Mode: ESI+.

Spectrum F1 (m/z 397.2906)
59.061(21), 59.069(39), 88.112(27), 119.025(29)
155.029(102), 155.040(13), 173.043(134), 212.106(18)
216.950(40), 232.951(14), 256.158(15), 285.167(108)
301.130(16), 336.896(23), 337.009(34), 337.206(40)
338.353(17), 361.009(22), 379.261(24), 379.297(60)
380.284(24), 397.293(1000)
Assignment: Fragments with one fitting formula: 88.112 C5H14N+. It comes off at 234 s.

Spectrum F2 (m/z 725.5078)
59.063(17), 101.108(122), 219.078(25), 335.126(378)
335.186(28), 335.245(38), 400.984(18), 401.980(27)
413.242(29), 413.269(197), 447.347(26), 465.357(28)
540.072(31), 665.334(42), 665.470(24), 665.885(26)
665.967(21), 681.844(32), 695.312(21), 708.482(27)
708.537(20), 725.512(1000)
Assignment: Formula candidates: C43H69N2O7+ (58% of fragment height). Fragments with one fitting formula: 101.108 C5H13N2+. It comes off at 301 s.

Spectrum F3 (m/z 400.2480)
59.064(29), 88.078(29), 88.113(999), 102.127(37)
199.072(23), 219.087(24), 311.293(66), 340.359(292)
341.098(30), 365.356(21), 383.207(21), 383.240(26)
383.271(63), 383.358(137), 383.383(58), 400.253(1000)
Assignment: Formula candidates: C24H34NO4+ (33% of fragment height). Fragments with one fitting formula: 88.113 C5H14N+. It comes off at 303 s.

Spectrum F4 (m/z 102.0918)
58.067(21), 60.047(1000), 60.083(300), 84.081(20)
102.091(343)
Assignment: Tentative composition C5H12NO+. It comes off at 313 s.

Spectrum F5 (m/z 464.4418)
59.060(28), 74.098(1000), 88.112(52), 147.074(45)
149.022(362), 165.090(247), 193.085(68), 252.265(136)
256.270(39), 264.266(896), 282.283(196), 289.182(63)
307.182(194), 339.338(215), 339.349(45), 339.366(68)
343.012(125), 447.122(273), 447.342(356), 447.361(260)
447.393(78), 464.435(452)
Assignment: Tentative composition C30H58NO2+. This ion alone may not settle the call. It comes off at 331 s.

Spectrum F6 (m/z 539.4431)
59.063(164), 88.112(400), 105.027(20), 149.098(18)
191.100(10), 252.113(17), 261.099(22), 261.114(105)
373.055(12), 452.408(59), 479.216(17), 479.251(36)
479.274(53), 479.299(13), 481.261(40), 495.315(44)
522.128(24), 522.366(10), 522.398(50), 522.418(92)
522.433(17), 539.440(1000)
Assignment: Neutral losses: NH3 to 522.418. Fragments with one fitting formula: 88.112 C5H14N+. It comes off at 338 s.

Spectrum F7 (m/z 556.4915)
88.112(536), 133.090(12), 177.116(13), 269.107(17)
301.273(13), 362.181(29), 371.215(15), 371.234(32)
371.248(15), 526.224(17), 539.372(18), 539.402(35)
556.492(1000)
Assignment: Formula candidates: C33H66NO5+ (34% of fragment height). Fragments with one fitting formula: 88.112 C5H14N+. It comes off at 348 s.

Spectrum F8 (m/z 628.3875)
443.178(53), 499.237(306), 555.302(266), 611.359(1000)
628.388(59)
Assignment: Formula candidates: C29H58NO13+ (100% of fragment height). Neutral losses: NH3 to 611.359. It comes off at 361 s.

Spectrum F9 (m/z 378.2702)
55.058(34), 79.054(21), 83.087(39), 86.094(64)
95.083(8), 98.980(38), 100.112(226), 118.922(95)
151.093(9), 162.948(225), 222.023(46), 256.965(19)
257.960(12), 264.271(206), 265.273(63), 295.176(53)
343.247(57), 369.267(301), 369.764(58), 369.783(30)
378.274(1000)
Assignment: Fragments with one fitting formula: 100.112 C6H14N+, 79.054 C6H7+. It comes off at 375 s.

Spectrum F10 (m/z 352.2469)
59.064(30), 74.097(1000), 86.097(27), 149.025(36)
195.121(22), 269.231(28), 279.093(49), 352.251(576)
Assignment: The ion is C20H34NO4+. This scan alone may not settle the call. It comes off at 391 s.

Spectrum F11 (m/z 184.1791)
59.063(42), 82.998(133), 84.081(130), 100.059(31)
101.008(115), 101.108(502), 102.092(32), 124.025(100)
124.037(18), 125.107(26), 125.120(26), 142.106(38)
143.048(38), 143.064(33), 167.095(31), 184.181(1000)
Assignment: Tentative composition C10H22N3+. This spectrum alone may not be enough to confirm it. Estimated probability 0.69. It comes off at 393 s.

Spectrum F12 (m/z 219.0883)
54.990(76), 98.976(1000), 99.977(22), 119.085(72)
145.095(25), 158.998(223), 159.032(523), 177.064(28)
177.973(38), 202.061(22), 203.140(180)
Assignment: Likely metal adduct ion. Estimated probability 0.71. It comes off at 395 s.

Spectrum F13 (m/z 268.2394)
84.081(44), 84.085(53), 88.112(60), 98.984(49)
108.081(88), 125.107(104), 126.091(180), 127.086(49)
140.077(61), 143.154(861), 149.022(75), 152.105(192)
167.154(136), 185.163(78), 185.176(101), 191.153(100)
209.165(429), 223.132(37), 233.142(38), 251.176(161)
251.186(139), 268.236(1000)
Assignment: Neutral losses: C3H9N to 209.165. Fragments with one fitting formula: 167.154 C10H19N2+, 143.154 C8H19N2+, 125.107 C7H13N2+, 108.081 C7H10N+, 88.112 C5H14N+, 84.081 C5H10N+. It comes off at 396 s.

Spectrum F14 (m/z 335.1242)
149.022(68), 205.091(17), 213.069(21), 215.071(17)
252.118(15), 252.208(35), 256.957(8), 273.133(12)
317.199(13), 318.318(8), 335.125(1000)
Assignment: Tentative composition C19H20NaO4+. Estimated probability 0.50. It comes off at 396 s.

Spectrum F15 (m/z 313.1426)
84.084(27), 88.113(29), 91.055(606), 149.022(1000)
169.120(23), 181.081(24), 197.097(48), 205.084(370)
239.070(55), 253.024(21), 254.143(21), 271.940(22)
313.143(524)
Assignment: [M+H]+ of C19H20O4; probably Benzyl butyl phthalate, CCCCOC(=O)c1ccccc1C(=O)OCc1ccccc1 or a near isomer. Likely class: Benzene and substituted derivatives. Estimated probability 0.80. It comes off at 398 s.
Candidates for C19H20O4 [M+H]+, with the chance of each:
  Benzyl butyl phthalate, CCCCOC(=O)c1ccccc1C(=O)OCc1ccccc1 (0.45)
  none of these (0.55)

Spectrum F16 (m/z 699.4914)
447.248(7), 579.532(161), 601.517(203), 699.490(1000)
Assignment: Ion C37H73NaO8P+, likely [M+Na]+ of C37H73O8P; structure open. Likely class: Glycerophospholipids. This scan alone may not settle the call. Estimated probability 0.74. It comes off at 412 s.

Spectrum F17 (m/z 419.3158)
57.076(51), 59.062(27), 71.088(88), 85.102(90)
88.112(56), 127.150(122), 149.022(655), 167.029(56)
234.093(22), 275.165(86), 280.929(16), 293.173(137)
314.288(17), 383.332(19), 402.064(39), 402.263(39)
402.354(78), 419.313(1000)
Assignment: Tentative composition C26H43O4+. This spectrum alone may not be enough to confirm it. Estimated probability 0.62. It comes off at 414 s.
Candidates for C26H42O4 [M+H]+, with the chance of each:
  Diisononyl phthalate, CC(C)CCCCCCOC(=O)c1ccccc1C(=O)OCCCCCCC(C)C (0.29)
  Bis(3,5,5-trimethylhexyl) phthalate, CC(CCOC(=O)c1ccccc1C(=O)OCCC(C)CC(C)(C)C)CC(C)(C)C (0.04)
  none of these (0.67)

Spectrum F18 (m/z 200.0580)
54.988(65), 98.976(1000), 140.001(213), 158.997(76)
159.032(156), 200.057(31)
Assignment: Likely calcium adduct ion: CaC7H14NO3+. Estimated probability 0.58. It comes off at 415 s.

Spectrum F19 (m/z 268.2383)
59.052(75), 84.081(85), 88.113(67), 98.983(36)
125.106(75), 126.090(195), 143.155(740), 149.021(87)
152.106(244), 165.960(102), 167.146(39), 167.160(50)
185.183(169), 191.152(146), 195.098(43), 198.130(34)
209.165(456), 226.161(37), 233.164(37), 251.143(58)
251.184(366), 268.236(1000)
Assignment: Neutral losses: C3H9N to 209.165. Fragments with one fitting formula: 143.155 C8H19N2+, 84.081 C5H10N+. It comes off at 416 s.

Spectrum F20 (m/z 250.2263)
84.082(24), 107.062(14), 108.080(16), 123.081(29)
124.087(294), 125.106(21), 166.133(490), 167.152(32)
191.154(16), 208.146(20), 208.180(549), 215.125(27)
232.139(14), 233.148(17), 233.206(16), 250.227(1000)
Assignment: Ion C15H28N3+, likely [M+H]+ of C15H27N3; structure open. Estimated probability 0.73. It comes off at 421 s.

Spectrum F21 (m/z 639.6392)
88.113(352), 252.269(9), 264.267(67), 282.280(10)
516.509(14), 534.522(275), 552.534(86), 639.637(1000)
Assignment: Formula candidates: C40H83N2O3+ (65% of fragment height). Fragments with one fitting formula: 88.113 C5H14N+. It comes off at 427 s.

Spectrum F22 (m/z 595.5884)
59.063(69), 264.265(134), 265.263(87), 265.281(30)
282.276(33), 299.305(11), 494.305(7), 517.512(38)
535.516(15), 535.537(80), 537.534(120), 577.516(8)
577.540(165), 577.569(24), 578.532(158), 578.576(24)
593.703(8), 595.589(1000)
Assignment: Likely inorganic or metal-containing ion. Estimated probability 0.80. It comes off at 428 s.

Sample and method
Method: QTOF positive mode
Material: lipid standards
Run type: standard
Dataset: Metabolomics Workbench ST000683 - GNPS - Untargeted Lipidomics for hepatic lipid profile wild type versus knockout
Tags: Metabolomics Workbench, ST000683, MS analysis
